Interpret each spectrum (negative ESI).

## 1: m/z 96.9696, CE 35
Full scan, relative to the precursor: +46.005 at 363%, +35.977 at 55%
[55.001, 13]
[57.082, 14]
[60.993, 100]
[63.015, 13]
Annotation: The ion is CH2ClO3-. A better scan would help confirm this. Confidence 0.91. RT 5.3 min.
Peaks:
- 60.993 = CHO3- loss of HCl

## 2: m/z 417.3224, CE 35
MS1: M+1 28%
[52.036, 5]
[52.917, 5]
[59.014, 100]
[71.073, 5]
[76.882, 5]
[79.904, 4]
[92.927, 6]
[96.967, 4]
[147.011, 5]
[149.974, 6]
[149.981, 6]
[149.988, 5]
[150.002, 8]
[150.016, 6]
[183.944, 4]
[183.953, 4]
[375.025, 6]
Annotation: Ion formula probably C23H45O6-. A better scan would help confirm this. Confidence 0.75. RT 5.3 min.
Peaks:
- 59.014 = C2H3O2-

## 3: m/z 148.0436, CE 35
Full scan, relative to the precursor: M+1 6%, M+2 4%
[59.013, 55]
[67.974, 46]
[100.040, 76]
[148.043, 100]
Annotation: C5H10NO2S-; most likely C5H11NO2S as [M-H]-. No structure assigned. Confidence 0.89. RT 5.3 min.
Chance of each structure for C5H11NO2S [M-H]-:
- 1-aci-nitro-omega-(methylsulfanyl)alkane, CSCCCC=[N+]([O-])O, p=0.18
- Methionine, CSCCC(N)C(=O)O, p=0.07
- N-hydroxy-4-methylsulfanylbutanamide, CSCCCC(=O)NO, p=0.03
- none of these, p=0.72
Peaks:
- 59.013 = C2H3O2- loss of C3H7NS
- 100.040 = C4H6NO2- loss of CH4S
- 148.043 = C5H10NO2S- precursor

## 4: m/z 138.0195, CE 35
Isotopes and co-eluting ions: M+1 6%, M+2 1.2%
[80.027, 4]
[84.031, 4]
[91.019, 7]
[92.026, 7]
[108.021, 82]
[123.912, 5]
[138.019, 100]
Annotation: C6H4NO3-; most likely C6H5NO3 as [M-H]-. No structure assigned. RT 5.3 min.

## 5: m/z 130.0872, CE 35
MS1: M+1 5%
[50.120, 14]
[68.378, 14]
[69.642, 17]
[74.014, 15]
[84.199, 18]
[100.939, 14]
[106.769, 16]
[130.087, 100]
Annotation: Ion formula probably C6H12NO2-. A better scan would help confirm this. Much of the strong signal is not assigned to this ion. RT 5.3 min.

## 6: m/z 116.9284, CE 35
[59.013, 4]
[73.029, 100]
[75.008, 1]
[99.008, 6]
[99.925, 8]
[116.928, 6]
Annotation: Formula: undetermined. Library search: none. The spectrum may be mixed. RT 5.3 min.

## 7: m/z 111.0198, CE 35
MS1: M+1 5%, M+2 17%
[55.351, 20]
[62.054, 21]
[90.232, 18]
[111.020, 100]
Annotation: Ion formula probably C4H3N2O2-. A better scan would help confirm this. RT 5.4 min.

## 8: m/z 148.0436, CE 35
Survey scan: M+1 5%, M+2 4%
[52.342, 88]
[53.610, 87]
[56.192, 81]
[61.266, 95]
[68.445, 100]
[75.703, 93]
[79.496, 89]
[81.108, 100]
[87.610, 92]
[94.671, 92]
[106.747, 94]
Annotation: The ion is C5H10NO2S-. A better scan would help confirm this. Much of the strong signal is not assigned to this ion. RT 5.4 min.

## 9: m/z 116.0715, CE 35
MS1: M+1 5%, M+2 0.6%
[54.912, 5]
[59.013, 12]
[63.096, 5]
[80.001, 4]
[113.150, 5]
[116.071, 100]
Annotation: C5H10NO2-; most likely C5H11NO2 as [M-H]-. No structure assigned. RT 5.4 min.

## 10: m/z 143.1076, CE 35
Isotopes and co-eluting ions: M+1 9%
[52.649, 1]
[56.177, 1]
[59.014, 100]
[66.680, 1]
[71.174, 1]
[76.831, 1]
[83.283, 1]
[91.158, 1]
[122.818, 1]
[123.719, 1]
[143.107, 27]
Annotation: C8H15O2-; most likely C8H16O2 as [M-H]-. No structure assigned. A better scan would help confirm this. Confidence 0.85. RT 5.4 min.
Chance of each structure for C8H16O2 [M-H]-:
- Hexyl acetate, CCCCCCOC(C)=O, p=0.22
- none of these, p=0.78
Peaks:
- 59.014 = C2H3O2- loss of C6H12
- 143.107 = C8H15O2- precursor

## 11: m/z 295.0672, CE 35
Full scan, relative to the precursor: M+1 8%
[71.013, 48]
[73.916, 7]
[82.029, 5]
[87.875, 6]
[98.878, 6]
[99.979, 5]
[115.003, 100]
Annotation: Ion formula probably C10H15O10-. Confidence 0.89. RT 5.4 min.
Chance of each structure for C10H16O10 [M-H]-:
- Malic acid-1-O-glucopyranoside, O=C(O)CC(OC1OC(CO)C(O)C(O)C1O)C(=O)O, p=0.16
- O=C(CC(O)C(=O)O)OC1OC(CO)C(O)C(O)C1O, p=0.08
- O=C(O)C=CC(=O)OC(O)C(O)C(O)C(O)C(O)CO, p=0.07
- O=CC(OC(=O)C(O)CC(=O)O)C(O)C(O)C(O)CO, p=0.06
- O=C(O)CC(O)C(=O)OCC1OC(O)C(O)C(O)C1O, p=0.06
- none of these, p=0.57
Peaks:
- 71.013 = C3H3O2-
- 115.003 = C4H3O4-

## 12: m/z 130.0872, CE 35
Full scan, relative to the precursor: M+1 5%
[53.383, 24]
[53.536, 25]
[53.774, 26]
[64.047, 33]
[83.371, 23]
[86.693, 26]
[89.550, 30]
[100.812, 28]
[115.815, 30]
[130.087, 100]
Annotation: Ion formula probably C6H12NO2-. A better scan would help confirm this. Much of the strong signal is not assigned to this ion. RT 5.4 min.

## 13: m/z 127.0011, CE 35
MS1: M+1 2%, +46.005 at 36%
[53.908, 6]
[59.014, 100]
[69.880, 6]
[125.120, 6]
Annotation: [M+Na-2H]- of C3H6O4; best candidate, uncertain: Glyceric acid, O=C(O)C(O)CO. This ion alone may not settle the call. Confidence 0.69. RT 5.4 min.
Peaks:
- 59.014 = C2H3O2- loss of CHNaO2

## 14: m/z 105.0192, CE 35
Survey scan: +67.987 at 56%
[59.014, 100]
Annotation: The ion is C3H5O4-. A better scan would help confirm this. Confidence 0.98. RT 5.4 min.
Peaks:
- 59.014 = C2H3O2- loss of CH2O2

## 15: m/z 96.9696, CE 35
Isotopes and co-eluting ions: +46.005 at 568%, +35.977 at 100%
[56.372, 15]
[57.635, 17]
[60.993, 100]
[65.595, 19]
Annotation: Ion formula probably CH2ClO3-. A better scan would help confirm this. Confidence 0.88. RT 5.4 min.
Peaks:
- 60.993 = CHO3- loss of HCl

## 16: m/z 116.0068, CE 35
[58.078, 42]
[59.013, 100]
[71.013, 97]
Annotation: C4H3O4-; most likely C4H4O4 as [M-H]-. No structure assigned. What was isolated is the M+1 isotope of that ion. Confidence 0.75. The spectrum may be mixed. RT 5.4 min.

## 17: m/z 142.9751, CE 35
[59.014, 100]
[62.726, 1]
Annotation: Ion formula probably C2H4ClO5-. This ion alone may not settle the call. Confidence 0.87. The spectrum may be mixed. RT 5.4 min.

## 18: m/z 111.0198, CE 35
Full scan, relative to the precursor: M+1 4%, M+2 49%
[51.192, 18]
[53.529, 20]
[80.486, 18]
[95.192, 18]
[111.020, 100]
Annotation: Ion formula probably C4H3N2O2-. A better scan would help confirm this. RT 5.4 min.

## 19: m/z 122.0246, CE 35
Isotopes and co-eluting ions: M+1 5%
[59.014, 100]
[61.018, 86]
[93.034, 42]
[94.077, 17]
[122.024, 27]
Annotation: Ion formula probably C6H4NO2-. A better scan would help confirm this. RT 5.5 min.

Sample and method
Sample origin: Vibrio cholerae
Mass spectrometer: Thermo Fusion Orbitrap
Material: bacterial cells
Strain: N16961 background
Method: hilic neg
This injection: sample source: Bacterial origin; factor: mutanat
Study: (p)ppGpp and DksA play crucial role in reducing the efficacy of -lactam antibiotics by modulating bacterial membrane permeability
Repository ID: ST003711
